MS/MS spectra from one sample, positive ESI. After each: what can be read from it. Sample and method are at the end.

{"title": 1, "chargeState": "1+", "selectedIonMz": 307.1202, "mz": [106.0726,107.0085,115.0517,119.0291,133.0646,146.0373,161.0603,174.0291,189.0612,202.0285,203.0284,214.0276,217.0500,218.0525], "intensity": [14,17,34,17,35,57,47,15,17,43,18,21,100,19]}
Losses from the precursor: C6H10O4 to 161.0603. No formula scored well. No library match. It comes off at 1937 s.

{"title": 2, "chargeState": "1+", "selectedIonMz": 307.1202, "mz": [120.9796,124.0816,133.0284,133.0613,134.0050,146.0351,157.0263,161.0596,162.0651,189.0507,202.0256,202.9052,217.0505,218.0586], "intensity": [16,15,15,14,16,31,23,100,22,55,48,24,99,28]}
Low-mass fragments fit 146.0351 C7H4N3O+. No formula scored well. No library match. It comes off at 1954 s.

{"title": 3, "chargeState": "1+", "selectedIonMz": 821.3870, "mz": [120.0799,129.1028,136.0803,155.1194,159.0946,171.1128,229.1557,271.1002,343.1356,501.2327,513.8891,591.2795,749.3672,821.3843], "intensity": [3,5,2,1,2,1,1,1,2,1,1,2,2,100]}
Low-mass fragments fit 129.1028 C6H13N2O+. No formula scored well. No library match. It comes off at 2001 s.

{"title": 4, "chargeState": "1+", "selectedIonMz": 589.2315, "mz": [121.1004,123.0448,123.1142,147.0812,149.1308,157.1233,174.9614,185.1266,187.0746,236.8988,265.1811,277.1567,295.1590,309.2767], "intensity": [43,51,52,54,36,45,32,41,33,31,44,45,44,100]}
Low-mass fragments fit 157.1233 C9H17O2+, 123.0448 C7H7O2+. No formula scored well. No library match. It comes off at 2022 s.

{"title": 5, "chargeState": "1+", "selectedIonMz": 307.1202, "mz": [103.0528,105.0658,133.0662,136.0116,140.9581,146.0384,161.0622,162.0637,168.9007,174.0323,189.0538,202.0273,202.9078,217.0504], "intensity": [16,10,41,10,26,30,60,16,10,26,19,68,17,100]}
Losses from the precursor: C6H10O4 to 161.0622. Low-mass fragments fit 105.0658 C3H9N2O2+. No formula scored well. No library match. It comes off at 1864 s.

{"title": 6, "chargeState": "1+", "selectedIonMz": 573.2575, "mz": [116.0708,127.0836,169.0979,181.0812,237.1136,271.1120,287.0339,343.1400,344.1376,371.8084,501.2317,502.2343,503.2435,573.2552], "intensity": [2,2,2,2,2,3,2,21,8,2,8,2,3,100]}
Low-mass fragments fit 169.0979 C8H13N2O2+, 116.0708 C5H10NO2+. No formula scored well. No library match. It comes off at 1992 s.

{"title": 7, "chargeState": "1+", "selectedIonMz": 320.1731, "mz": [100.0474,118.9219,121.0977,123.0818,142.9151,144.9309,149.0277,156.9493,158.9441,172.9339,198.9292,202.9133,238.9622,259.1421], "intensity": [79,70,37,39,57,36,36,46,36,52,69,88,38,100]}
Low-mass fragments fit 121.0977 C4H13N2O2+. No formula scored well. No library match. It comes off at 1911 s.

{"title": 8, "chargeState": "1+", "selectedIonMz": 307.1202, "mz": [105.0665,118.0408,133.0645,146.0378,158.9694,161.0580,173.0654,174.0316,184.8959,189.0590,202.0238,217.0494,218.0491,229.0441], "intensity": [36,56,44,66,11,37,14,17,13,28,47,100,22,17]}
Low-mass fragments fit 118.0408 C6H4N3+, 105.0665 C3H9N2O2+. No formula scored well. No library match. It comes off at 1921 s.

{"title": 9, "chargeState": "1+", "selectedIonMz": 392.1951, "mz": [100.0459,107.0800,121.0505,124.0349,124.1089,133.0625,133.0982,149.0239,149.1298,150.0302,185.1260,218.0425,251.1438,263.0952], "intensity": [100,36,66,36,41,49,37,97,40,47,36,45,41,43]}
Low-mass fragments fit 121.0505 C4H9O4+. No formula scored well. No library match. It comes off at 2029 s.

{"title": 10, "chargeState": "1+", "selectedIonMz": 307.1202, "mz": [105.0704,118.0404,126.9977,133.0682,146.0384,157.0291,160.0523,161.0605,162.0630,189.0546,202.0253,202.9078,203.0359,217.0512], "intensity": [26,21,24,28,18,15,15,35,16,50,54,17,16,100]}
Losses from the precursor: C6H10O4 to 161.0605. Low-mass fragments fit 118.0404 C6H4N3+, 105.0704 C8H9+. No formula scored well. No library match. It comes off at 1858 s.

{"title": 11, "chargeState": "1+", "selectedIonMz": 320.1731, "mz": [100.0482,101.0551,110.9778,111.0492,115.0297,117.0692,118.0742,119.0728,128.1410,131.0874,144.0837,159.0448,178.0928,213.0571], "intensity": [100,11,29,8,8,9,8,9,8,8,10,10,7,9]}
No formula scored well. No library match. It comes off at 2011 s.

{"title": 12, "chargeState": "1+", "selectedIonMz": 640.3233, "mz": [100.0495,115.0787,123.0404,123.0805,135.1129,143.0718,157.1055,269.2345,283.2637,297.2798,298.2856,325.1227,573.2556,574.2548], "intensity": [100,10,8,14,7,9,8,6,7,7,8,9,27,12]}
Low-mass fragments fit 135.1129 C5H15N2O2+, 123.0805 C8H11O+. No formula scored well. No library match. It comes off at 2020 s.

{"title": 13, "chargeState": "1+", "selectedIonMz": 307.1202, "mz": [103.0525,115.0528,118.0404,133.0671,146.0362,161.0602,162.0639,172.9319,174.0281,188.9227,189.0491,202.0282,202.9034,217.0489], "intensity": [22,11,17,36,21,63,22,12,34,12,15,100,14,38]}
Low-mass fragments fit 118.0404 C6H4N3+. No formula scored well. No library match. It comes off at 1903 s.

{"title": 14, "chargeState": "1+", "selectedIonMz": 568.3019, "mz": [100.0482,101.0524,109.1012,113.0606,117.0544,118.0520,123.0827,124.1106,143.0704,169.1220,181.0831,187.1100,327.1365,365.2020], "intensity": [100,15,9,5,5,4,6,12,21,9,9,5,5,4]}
Low-mass fragments fit 143.0704 C7H11O3+, 109.1012 C8H13+. Ranked ion formulas (unconfirmed): C29H43N3NaO7+ (score 0.18, explains 61%). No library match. It comes off at 1939 s.

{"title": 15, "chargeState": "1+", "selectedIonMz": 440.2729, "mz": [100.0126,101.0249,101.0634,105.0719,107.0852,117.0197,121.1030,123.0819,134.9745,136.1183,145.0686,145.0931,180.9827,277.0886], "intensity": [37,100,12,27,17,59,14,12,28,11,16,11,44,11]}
No formula scored well. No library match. It comes off at 2027 s.

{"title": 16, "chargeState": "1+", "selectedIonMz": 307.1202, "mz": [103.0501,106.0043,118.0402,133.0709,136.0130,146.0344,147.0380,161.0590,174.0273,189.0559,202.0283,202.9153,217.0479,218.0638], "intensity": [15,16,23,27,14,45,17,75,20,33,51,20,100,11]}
Low-mass fragments fit 118.0402 C6H4N3+, 103.0501 C3H7N2O2+. No formula scored well. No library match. It comes off at 1899 s.

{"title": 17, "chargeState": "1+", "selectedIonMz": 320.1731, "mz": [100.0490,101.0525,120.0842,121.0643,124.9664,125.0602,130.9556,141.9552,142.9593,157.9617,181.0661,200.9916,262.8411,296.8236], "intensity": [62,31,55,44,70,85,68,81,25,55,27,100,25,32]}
Low-mass fragments fit 125.0602 C7H9O2+. No formula scored well. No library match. It comes off at 1905 s.

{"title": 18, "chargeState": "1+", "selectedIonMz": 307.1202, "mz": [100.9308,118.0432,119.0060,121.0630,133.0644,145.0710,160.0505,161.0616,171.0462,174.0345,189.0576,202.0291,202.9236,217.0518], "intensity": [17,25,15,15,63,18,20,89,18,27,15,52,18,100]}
Losses from the precursor: C6H10O4 to 161.0616. No formula scored well. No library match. It comes off at 1980 s.

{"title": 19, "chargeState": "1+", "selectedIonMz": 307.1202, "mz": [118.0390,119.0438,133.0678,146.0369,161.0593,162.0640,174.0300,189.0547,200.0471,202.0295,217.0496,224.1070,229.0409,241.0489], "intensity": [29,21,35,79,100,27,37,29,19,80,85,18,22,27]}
No formula scored well. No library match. It comes off at 1881 s.

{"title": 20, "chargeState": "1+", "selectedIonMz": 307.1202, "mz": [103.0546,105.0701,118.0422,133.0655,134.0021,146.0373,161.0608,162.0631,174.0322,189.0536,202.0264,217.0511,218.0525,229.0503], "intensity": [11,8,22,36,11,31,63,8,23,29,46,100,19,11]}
Losses from the precursor: C6H10O4 to 161.0608. Low-mass fragments fit 105.0701 C8H9+, 103.0546 C8H7+. No formula scored well. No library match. It comes off at 2006 s.

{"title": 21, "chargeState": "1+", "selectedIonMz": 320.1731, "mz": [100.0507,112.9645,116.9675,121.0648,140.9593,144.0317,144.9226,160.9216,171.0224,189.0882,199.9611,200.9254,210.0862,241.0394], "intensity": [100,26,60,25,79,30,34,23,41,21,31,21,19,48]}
Low-mass fragments fit 100.0507 C3H6N3O+. No formula scored well. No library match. It comes off at 1976 s.

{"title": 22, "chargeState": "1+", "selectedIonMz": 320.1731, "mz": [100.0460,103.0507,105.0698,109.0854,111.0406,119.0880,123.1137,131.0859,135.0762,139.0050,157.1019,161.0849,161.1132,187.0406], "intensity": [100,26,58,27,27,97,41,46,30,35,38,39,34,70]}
Low-mass fragments fit 157.1019 C12H13+, 131.0859 C10H11+, 103.0507 C3H7N2O2+. No formula scored well. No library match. It comes off at 2032 s.

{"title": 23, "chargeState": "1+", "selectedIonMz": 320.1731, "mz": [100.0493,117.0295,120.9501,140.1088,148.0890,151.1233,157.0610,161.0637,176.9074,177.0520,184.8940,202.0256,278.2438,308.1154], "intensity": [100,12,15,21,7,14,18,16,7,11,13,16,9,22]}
Losses from the precursor: C6H12O6 to 140.1088. Low-mass fragments fit 157.0610 C6H9N2O3+, 151.1233 C9H15N2+. No formula scored well. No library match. It comes off at 1999 s.

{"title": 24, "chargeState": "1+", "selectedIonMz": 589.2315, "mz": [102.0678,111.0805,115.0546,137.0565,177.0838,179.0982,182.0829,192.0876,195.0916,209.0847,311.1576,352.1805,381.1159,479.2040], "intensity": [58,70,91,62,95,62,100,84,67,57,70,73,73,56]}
Low-mass fragments fit 115.0546 C9H7+, 111.0805 C7H11O+. No formula scored well. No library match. It comes off at 2000 s.

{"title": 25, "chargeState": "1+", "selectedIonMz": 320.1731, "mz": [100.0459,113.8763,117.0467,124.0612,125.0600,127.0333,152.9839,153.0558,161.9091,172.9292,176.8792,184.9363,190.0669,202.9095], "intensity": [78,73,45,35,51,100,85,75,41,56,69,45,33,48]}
Low-mass fragments fit 125.0600 C7H9O2+. No formula scored well. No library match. It comes off at 1966 s.

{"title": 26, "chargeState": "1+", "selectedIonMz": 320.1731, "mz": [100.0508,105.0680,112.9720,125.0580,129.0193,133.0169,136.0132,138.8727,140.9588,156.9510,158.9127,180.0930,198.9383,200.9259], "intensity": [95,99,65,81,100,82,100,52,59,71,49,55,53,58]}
Low-mass fragments fit 100.0508 C3H6N3O+. No formula scored well. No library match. It comes off at 1818 s.

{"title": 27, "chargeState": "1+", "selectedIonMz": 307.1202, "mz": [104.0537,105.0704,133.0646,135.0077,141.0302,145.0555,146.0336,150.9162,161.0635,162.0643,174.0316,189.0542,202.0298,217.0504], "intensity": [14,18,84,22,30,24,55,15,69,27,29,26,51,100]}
Low-mass fragments fit 105.0704 C8H9+. No formula scored well. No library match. It comes off at 1986 s.

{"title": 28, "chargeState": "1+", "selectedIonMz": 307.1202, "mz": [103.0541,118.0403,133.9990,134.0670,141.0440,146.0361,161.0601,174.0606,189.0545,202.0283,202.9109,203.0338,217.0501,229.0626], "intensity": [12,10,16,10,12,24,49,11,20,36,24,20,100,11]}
Low-mass fragments fit 118.0403 C6H4N3+. No formula scored well. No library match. It comes off at 1947 s.

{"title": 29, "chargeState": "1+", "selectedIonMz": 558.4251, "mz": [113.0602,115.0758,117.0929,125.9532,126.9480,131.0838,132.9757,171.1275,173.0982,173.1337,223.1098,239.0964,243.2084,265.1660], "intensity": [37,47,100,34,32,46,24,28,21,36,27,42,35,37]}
Low-mass fragments fit 115.0758 C6H11O2+, 113.0602 C6H9O2+. No formula scored well. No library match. It comes off at 2026 s.

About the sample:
Listed for the study as a whole: Human, Rat, Mouse, Monkey
Acquired on: 6530 QTOF/MS
This injection: material: liver microsomes; time: 4 h
Title: sildenafil citrate in vitro metabolism data at human, rat, mouse, monkey, dog microsome
